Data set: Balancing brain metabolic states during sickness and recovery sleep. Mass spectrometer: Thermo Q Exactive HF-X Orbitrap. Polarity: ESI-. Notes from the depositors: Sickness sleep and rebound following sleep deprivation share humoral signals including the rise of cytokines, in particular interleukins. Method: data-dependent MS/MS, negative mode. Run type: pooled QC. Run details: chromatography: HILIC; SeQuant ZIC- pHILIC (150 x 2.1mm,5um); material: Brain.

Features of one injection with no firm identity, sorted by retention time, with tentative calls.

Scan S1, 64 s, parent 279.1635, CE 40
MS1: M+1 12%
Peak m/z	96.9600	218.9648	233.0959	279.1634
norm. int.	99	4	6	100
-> Likely formula C13H28O4S ([M-H]-, ion C13H27O4S-). Likely class: Organic sulfuric acids and derivatives. (p = 0.78).
Peak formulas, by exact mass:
  m/z 96.9600 HO4S-
  m/z 279.1634 C13H27O4S- precursor
Chance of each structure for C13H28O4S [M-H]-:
  tridecyl hydrogen sulfate, CCCCCCCCCCCCCOS(=O)(=O)O (0.30)
  10-methyldodecyl hydrogen sulfate, CCC(C)CCCCCCCCCOS(=O)(=O)O (0.05)
  other (0.65)

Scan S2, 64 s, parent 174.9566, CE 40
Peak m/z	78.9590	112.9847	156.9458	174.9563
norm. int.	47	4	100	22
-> Tentatively Medronic acid, O=P(O)(O)CP(=O)(O)O or a related isomer (CH6O6P2, [M-H]-). Likely class: Organic phosphonic acids and derivatives. (p = 0.51).
Peak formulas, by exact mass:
  m/z 78.9590 O3P-
  m/z 156.9458 CH3O5P2-
  m/z 174.9563 CH5O6P2- precursor
Chance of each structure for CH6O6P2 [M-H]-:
  Medronic acid, O=P(O)(O)CP(=O)(O)O (0.46)
  [hydroxy(hydroxymethyl)phosphoryl]phosphonic acid, O=P(O)(O)P(=O)(O)CO (0.05)
  other (0.49)

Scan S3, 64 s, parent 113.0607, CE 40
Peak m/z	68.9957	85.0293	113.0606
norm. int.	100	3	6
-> Likely formula C6H10O2 ([M-H]-, ion C6H9O2-). Much of the strong signal is not assigned to this ion. The spectrum may be mixed.

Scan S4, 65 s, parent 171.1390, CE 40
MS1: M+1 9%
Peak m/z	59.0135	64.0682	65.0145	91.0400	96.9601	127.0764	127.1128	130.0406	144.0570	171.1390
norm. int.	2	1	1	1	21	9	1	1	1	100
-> Likely formula C10H20O2 ([M-H]-, ion C10H19O2-).

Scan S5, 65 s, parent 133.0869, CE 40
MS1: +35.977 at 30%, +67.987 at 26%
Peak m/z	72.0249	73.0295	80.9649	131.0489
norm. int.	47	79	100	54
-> Likely formula C6H14O3 ([M-H]-, ion C6H13O3-).

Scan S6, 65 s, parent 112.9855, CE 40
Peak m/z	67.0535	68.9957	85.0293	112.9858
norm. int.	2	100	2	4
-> Tentatively Trifluoroacetic acid, O=C(O)C(F)(F)F (C2HF3O2, [M-H]-). Likely class: Carboxylic acids and derivatives. (p = 0.54).
Peak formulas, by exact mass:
  m/z 68.9957 CF3-
  m/z 112.9858 C2F3O2- precursor
Chance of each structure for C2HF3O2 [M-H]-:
  Trifluoroacetic acid, O=C(O)C(F)(F)F (0.54)
  2,2-difluoro-2-hydroxyacetyl fluoride, O=C(F)C(O)(F)F (0.10)
  3,3,4-trifluorodioxetane, FC1OOC1(F)F (0.04)
  other (0.32)

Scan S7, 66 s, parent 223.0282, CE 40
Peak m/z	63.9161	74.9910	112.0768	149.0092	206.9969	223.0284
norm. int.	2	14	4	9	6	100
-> Ranked ion formulas (unconfirmed): C7H11O6S- 0.68. The first would be C7H12O6S as [M-H]-. If C7H11O6S-: fragments: 206.9969 C6H7O6S-, 149.0092 C4H5O6-, 74.9910 C2H3OS-. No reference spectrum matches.

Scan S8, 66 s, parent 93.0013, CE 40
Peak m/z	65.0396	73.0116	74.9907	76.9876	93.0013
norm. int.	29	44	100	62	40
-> Tentative composition C2H5O2S-. Another ion of the same compound would help confirm this. The spectrum may be mixed.

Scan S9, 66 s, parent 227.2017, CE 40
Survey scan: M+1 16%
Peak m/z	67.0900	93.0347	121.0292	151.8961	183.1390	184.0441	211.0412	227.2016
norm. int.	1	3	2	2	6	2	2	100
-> Likely formula C14H28O2 ([M-H]-, ion C14H27O2-).

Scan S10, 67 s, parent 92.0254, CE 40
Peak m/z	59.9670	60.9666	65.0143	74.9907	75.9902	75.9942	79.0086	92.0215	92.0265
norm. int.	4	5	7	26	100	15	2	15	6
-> Tentative composition C4H2N3-. This spectrum alone may not be enough to confirm it. Much of the strong signal is not assigned to this ion. The spectrum may be mixed.

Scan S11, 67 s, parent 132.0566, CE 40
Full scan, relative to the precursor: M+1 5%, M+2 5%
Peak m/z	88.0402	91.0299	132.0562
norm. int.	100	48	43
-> Tentative composition C7H6N3-.

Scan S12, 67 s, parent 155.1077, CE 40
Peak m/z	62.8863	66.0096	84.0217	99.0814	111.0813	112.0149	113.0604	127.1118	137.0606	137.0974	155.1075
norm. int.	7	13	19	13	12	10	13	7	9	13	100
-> Tentatively 4-Hydroxynonenal, CCCCCC(O)C=CC=O or a related isomer (C9H16O2, [M-H]-). (p = 0.55) The spectrum may be mixed.
Peak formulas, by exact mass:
  m/z 99.0814 C6H11O-
  m/z 111.0813 C7H11O-
  m/z 113.0604 C6H9O2-
  m/z 127.1118 C8H15O-
  m/z 137.0974 C9H13O-
  m/z 155.1075 C9H15O2- precursor
Chance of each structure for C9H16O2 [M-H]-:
  4-Hydroxynonenal, CCCCCC(O)C=CC=O (0.15)
  other (0.85)

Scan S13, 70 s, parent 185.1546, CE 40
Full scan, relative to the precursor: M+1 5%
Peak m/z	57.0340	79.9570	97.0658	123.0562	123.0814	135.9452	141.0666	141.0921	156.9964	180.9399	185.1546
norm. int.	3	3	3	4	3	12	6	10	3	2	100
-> Likely formula C11H22O2 ([M-H]-, ion C11H21O2-).

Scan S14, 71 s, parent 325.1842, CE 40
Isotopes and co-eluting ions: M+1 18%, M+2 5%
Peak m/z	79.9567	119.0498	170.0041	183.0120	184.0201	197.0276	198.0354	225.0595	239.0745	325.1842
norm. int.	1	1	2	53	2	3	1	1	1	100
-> Tentatively 4-dodecan-6-ylbenzenesulfonic acid, CCCCCCC(CCCCC)c1ccc(S(=O)(=O)O)cc1 or a related isomer (C18H30O3S, [M-H]-). Likely class: Benzene and substituted derivatives. (p = 0.52).
Peak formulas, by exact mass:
  m/z 183.0120 C8H7O3S-
  m/z 197.0276 C9H9O3S-
  m/z 325.1842 C18H29O3S- precursor
Chance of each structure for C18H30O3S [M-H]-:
  4-dodecan-3-ylbenzenesulfonic acid, CCCCCCCCCC(CC)c1ccc(S(=O)(=O)O)cc1 (0.30)
  4-dodecan-2-ylbenzenesulfonic acid, CCCCCCCCCCC(C)c1ccc(S(=O)(=O)O)cc1 (0.09)
  4-dodecan-6-ylbenzenesulfonic acid, CCCCCCC(CCCCC)c1ccc(S(=O)(=O)O)cc1 (0.03)
  4-(4,6,8-trimethylnonan-3-yl)benzenesulfonic acid, CCC(c1ccc(S(=O)(=O)O)cc1)C(C)CC(C)CC(C)C (0.03)
  other (0.55)

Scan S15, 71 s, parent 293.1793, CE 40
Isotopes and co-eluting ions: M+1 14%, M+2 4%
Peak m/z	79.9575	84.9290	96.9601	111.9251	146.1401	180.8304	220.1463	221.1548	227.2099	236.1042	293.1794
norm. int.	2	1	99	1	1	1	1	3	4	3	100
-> Tentatively Myristyl sulfate, CCCCCCCCCCCCCCOS(=O)(=O)O or a related isomer (C14H30O4S, [M-H]-). Likely class: Organic sulfuric acids and derivatives. (p = 0.50).
Peak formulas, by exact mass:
  m/z 96.9601 HO4S-
  m/z 293.1794 C14H29O4S- precursor
Chance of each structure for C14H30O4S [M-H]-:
  Myristyl sulfate, CCCCCCCCCCCCCCOS(=O)(=O)O (0.50)
  sodium-tetradecyl-sulfate, CCCCC(CC)CCC(CC(C)C)OS(=O)(=O)O (0.11)
  other (0.39)

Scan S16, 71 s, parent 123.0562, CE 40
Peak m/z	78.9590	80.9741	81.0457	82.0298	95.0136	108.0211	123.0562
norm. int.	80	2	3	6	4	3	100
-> Likely formula C6H8N2O ([M-H]-, ion C6H7N2O-). The spectrum may be mixed.
